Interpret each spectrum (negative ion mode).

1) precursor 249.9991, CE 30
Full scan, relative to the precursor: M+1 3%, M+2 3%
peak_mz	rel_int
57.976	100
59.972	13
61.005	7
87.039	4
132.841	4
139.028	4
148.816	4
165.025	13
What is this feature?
Likely Clothianidin, CN=C(NCc1cnc(Cl)s1)N[N+](=O)[O-] (C6H8ClN5O2S, [M-H]-). What was isolated is the M+2 isotope of that ion. Observed at 254 s.

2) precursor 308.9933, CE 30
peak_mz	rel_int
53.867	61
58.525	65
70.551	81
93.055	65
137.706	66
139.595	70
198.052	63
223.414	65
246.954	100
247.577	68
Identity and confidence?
Likely inorganic or metal-containing ion. This scan alone may not settle the call. Observed at 240 s.

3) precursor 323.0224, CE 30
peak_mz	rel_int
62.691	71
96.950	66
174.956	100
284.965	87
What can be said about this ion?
Likely inorganic or metal-containing ion. This scan alone may not settle the call. Observed at 241 s.

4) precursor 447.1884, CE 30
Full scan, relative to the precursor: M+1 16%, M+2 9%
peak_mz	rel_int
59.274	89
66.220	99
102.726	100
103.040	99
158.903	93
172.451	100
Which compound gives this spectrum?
Best ion formula, uncertain: C20H31O11-. This scan alone may not settle the call. Some main peaks are unassigned, so the spectrum may be mixed. Observed at 249 s.

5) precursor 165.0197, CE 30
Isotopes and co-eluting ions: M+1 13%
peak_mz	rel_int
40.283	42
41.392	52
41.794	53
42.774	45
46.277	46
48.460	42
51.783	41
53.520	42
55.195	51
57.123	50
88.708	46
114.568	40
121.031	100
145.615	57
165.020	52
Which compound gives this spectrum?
Ion formula C8H5O4-; adduct and structure open. This scan alone may not settle the call. Some main peaks are unassigned, so the spectrum may be mixed. Observed at 239 s.

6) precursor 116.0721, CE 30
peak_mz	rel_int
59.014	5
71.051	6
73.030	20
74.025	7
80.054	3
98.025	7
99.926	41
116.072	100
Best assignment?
Ion formula C5H10NO2-; adduct and structure open. Observed at 250 s.

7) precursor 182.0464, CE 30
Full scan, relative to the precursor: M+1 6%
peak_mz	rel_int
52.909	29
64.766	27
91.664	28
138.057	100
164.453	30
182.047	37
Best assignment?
Ion formula C8H8NO4-; adduct and structure open. This scan alone may not settle the call. Observed at 239 s.

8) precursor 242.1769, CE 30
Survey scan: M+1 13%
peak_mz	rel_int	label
87.972	7
180.191	8
181.161	19	C12H21O-
219.179	9
225.150	56	C13H21O3-
226.214	7
242.177	100	precursor
Annotation?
Best ion formula, uncertain: C13H24NO3-. Observed at 252 s.
Possible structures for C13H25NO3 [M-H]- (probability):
2-amino-8-oxotridecanoic acid, CCCCCC(=O)CCCCCC(N)C(=O)O (0.11)
Val-C8:0, CCCCCCCC(=O)NC(C(=O)O)C(C)C (0.04)
2-amino-4-oxotridecanoic acid, CCCCCCCCCC(=O)CC(N)C(=O)O (0.03)
not listed (0.82)

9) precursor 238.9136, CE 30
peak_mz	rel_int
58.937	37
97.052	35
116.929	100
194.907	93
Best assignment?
Likely inorganic or metal-containing ion. The spectrum may be mixed. Observed at 243 s.

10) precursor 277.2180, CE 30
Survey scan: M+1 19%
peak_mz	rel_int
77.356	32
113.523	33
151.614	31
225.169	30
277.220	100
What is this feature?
Best ion formula, uncertain: C18H29O2-. This scan alone may not settle the call. Some main peaks are unassigned, so the spectrum may be mixed. Observed at 251 s.

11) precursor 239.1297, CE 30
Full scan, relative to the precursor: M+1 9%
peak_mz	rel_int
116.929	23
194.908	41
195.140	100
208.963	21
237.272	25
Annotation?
Likely formula C13H20O4 ([M-H]-, ion C13H19O4-). Observed at 253 s.

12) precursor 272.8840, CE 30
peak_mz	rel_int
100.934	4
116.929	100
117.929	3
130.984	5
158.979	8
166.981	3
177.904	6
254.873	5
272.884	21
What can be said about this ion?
Likely inorganic or metal-containing ion. Observed at 252 s.

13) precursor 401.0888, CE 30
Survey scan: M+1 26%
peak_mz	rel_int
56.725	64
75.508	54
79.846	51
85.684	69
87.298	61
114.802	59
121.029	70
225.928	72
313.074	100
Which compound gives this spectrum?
Best ion formula, uncertain: C20H17O9-. Some main peaks are unassigned, so the spectrum may be mixed. Observed at 248 s.

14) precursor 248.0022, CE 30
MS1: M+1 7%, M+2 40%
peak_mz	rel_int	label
57.596	17
57.976	100	CNS-
61.708	20
179.734	22
Identity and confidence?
Clothianidin, CN=C(NCc1cnc(Cl)s1)N[N+](=O)[O-]; C6H8ClN5O2S, [M-H]-. No standard was run. This scan alone may not settle the call. Observed at 254 s.
Possible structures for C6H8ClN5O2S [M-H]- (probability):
Clothianidin, CN=C(NCc1cnc(Cl)s1)N[N+](=O)[O-] (0.93)
not listed (0.07)

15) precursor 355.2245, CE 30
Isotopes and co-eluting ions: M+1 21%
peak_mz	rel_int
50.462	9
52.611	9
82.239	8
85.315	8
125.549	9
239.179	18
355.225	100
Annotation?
Ion formula C18H31N2O5-; adduct and structure open. This scan alone may not settle the call. Observed at 237 s.

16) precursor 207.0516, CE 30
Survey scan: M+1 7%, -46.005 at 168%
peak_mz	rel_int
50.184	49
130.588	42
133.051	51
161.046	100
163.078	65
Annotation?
Ion formula C7H11O7-; adduct and structure open. Some main peaks are unassigned, so the spectrum may be mixed. Observed at 244 s.

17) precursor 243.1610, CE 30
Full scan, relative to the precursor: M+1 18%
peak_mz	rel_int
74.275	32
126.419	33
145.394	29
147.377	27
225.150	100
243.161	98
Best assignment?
Ion formula C13H23O4-; adduct and structure open. This scan alone may not settle the call. Observed at 237 s.

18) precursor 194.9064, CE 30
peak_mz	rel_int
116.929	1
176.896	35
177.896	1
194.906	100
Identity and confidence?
Likely inorganic or metal-containing ion. Observed at 252 s.

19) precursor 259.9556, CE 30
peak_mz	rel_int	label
56.094	19
120.132	18
126.654	18
143.902	44
179.999	100	C4H8NO3P2-
Identity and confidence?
Best ion formula, uncertain: C4H8NO6P2S-. Observed at 243 s.

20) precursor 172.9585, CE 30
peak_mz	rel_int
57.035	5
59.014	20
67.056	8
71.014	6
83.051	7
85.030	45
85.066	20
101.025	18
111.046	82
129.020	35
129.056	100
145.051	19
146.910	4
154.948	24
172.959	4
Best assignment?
No confident formula. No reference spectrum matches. The spectrum may be mixed. Observed at 251 s.

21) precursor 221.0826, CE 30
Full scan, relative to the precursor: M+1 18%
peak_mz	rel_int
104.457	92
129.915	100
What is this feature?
Ion formula C12H13O4-; adduct and structure open. This scan alone may not settle the call. Some main peaks are unassigned, so the spectrum may be mixed. Observed at 236 s.

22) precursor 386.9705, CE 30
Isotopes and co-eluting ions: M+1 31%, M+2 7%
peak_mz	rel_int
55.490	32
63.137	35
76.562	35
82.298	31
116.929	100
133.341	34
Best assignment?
Likely inorganic or metal-containing ion. This scan alone may not settle the call. Observed at 247 s.

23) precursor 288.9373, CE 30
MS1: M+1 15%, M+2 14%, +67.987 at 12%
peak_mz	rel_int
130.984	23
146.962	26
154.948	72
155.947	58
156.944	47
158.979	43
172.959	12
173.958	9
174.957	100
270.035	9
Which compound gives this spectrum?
Likely inorganic or metal-containing ion. Observed at 255 s.

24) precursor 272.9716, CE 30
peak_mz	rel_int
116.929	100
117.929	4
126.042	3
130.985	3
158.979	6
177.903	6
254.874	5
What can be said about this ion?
Likely inorganic or metal-containing ion. The spectrum may be mixed. Observed at 250 s.

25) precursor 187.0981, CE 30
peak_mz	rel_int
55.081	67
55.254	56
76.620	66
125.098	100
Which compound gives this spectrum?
Ion formula C9H15O4-; adduct and structure open. This scan alone may not settle the call. Some main peaks are unassigned, so the spectrum may be mixed. The spectrum may be mixed. Observed at 237 s.

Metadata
Species: Acinetobacter johnsonii
Acquired on: Thermo Orbitrap Exploris 120
Preparation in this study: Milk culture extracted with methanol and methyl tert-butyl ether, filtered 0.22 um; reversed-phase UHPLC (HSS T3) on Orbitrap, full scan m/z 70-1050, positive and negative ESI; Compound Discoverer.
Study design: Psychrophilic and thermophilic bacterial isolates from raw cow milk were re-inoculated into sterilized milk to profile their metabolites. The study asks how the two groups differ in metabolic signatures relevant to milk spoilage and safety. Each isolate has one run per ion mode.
Sample metadata: material: sterilized milk culture; treatment: psychrophilic isolate inoculated, 6.5 C for 10 days; method: negative ion mode; group: psychrophile; strain: isolate F22
Project: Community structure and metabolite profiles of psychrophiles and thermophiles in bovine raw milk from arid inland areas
